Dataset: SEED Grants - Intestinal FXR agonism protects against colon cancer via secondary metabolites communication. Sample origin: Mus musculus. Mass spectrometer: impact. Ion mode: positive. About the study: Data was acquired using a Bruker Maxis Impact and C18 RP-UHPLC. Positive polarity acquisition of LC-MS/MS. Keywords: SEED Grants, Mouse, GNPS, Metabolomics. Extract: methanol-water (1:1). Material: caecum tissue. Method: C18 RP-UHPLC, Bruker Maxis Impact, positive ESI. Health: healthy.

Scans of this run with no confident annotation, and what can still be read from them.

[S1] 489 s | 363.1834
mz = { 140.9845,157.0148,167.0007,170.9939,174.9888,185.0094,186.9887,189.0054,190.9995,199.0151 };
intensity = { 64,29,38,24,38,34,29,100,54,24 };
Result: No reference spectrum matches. No confident formula.

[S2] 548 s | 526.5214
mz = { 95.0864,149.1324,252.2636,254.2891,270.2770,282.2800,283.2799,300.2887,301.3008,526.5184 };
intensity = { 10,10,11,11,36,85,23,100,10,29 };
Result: Tentative composition C33H68NO3+. This scan alone may not settle the call.

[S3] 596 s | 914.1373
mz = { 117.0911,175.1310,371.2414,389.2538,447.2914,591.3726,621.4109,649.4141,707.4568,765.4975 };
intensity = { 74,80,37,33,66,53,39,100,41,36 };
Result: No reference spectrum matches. No confident formula. Low-mass fragments fit 117.0911 C6H13O2+.
